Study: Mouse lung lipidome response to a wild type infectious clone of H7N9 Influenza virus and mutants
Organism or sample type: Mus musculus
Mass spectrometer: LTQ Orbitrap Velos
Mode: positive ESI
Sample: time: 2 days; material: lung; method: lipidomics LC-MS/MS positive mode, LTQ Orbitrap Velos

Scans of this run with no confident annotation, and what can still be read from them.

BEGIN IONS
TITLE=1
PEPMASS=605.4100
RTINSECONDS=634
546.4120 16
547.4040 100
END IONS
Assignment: Formula candidates: C41H53N2O2+ 0.14. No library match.

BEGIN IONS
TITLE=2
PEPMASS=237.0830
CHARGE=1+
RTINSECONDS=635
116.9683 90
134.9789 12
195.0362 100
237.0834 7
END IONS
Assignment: Probably not a sample metabolite as such: calcium adduct ion, CaC8H21O3S+. (p = 0.93)

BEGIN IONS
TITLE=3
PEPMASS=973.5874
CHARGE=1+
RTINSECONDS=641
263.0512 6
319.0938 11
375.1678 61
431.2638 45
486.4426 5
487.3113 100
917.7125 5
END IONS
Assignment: Ion formula probably C58H87O8P2+. Another ion of the same compound would help confirm this. (p = 0.57)

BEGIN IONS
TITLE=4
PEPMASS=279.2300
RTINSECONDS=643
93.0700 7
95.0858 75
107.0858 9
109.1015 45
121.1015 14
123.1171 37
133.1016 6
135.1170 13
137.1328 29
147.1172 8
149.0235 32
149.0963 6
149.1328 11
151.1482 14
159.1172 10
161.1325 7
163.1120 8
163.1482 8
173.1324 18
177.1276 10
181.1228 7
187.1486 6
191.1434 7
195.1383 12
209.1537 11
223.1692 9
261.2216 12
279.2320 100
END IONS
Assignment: Probably FA 18:3, C18H30O2, as [M+H]+. (p = 0.79).
Fragment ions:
  93.0700 = C7H9+ (loss of C11H22O2)
  95.0858 = C7H11+ (loss of C11H20O2)
  107.0858 = C8H11+ (loss of C10H20O2)
  109.1015 = C8H13+ (loss of C10H18O2)
  121.1015 = C9H13+ (loss of C9H18O2)
  123.1171 = C9H15+ (loss of C9H16O2)
  133.1016 = C10H13+ (loss of C8H18O2)
  135.1170 = C10H15+ (loss of C8H16O2)
  137.1328 = C10H17+ (loss of C8H14O2)
  147.1172 = C11H15+ (loss of C7H16O2)
  149.0963 = C10H13O+ (loss of C8H18O)
  149.1328 = C11H17+ (loss of C7H14O2)
  151.1482 = C11H19+ (loss of C7H12O2)
  161.1325 = C12H17+ (loss of C6H14O2)
  163.1120 = C11H15O+ (loss of C7H16O)
  163.1482 = C12H19+ (loss of C6H12O2)
  177.1276 = C12H17O+ (loss of C6H14O)
  181.1228 = C11H17O2+ (loss of C7H14)
  191.1434 = C13H19O+ (loss of C5H12O)
  195.1383 = C12H19O2+ (loss of C6H12)
  209.1537 = C13H21O2+ (loss of C5H10)
  223.1692 = C14H23O2+ (loss of C4H8)
  261.2216 = C18H29O+ (loss of H2O)
  279.2320 = precursor

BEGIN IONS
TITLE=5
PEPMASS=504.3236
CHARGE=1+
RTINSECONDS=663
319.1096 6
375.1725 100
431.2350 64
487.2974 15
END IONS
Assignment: Ion formula probably C29H47NO4P+. (p = 0.59).
Chance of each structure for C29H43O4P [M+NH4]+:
  CC(C)(C)c1cc2c(c(C(C)(C)C)c1)OP(=O)(O)Oc1c(cc(C(C)(C)C)cc1C(C)(C)C)C2 (0.39)
  none of these (0.61)
Fragment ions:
  319.1096 = C17H20O4P+ (loss of C12H27N)
  375.1725 = C21H28O4P+ (loss of C8H19N)
  431.2350 = C25H36O4P+ (loss of C4H11N)
  487.2974 = C29H44O4P+ (loss of NH3)

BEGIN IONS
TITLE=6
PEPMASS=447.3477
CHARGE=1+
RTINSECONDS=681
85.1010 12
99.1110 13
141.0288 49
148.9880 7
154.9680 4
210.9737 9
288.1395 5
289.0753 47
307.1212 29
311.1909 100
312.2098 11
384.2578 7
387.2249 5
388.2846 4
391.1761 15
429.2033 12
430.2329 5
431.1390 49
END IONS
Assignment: Ion formula probably C28H47O4+. This scan alone may not settle the call. Some main peaks are unassigned, so the spectrum may be mixed.

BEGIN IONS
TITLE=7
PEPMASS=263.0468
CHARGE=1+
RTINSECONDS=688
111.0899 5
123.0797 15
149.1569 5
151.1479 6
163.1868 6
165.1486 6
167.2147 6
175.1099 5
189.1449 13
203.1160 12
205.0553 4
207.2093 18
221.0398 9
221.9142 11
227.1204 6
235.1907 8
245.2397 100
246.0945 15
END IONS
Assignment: Ion formula probably C13H12O4P+. This scan alone may not settle the call. Some main peaks are unassigned, so the spectrum may be mixed.

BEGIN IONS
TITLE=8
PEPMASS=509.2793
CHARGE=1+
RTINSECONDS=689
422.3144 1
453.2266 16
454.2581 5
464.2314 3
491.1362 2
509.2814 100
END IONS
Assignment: Ion formula C29H43NaO4P+; adduct and structure open. Another ion of the same compound would help confirm this.

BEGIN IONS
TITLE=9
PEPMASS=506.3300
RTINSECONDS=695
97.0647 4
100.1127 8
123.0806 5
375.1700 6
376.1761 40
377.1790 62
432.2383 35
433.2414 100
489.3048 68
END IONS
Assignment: Mass differences fit NH3 to 489.3048. By mass alone: 100.1127 C6H14N+. Formula candidates: C23H49NNaO9+ 0.16. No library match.

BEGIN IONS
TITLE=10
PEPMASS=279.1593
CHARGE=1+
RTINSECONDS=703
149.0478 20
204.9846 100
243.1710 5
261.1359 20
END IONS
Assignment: Ion formula C16H23O4+; adduct and structure open. This scan alone may not settle the call. Some main peaks are unassigned, so the spectrum may be mixed.

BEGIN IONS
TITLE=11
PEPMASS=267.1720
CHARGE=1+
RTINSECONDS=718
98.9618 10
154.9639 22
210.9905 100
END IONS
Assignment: Ion formula probably C12H28O4P+. Some main peaks are unassigned, so the spectrum may be mixed.

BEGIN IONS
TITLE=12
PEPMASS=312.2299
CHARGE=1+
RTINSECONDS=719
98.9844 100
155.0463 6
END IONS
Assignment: Ion C14H35NO4P+, likely [M+NH4]+ of C14H31O4P; structure open. Likely class: Organic phosphoric acids and derivatives. (p = 0.71).
Chance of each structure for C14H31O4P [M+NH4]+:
  dibutyl hexyl phosphate, CCCCCCOP(=O)(OCCCC)OCCCC (0.11)
  butyl ethyl octyl phosphate, CCCCCCCCOP(=O)(OCC)OCCCC (0.04)
  none of these (0.85)
Fragment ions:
  98.9844 = H4O4P+
  155.0463 = C4H12O4P+ (loss of C10H23N)

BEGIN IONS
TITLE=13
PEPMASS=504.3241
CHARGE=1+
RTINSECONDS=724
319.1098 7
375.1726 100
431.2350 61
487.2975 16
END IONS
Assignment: Ion formula probably C29H47NO4P+. (p = 0.59).
Chance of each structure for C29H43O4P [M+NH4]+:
  CC(C)(C)c1cc2c(c(C(C)(C)C)c1)OP(=O)(O)Oc1c(cc(C(C)(C)C)cc1C(C)(C)C)C2 (0.39)
  none of these (0.61)
Fragment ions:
  319.1098 = C17H20O4P+ (loss of C12H27N)
  375.1726 = C21H28O4P+ (loss of C8H19N)
  431.2350 = C25H36O4P+ (loss of C4H11N)
  487.2975 = C29H44O4P+ (loss of NH3)

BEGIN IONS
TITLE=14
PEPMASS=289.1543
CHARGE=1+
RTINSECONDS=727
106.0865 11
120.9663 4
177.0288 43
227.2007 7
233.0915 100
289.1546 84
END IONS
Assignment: Ion C12H27NaO4P+, likely [M+Na]+ of C12H27O4P; structure open. Likely class: Organic phosphoric acids and derivatives. (p = 0.90).
Chance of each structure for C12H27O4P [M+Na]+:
  Triisobutyl phosphate, CC(C)COP(=O)(OCC(C)C)OCC(C)C (0.26)
  Tributyl phosphate, CCCCOP(=O)(OCCCC)OCCCC (0.25)
  none of these (0.49)
Fragment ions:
  177.0288 = C4H11NaO4P+ (loss of C8H16)
  233.0915 = C8H19NaO4P+ (loss of C4H8)
  289.1546 = precursor

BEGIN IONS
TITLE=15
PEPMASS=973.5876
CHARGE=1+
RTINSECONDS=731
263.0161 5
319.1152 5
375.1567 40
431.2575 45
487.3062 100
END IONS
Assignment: Ion formula probably C58H87O8P2+. Another ion of the same compound would help confirm this.
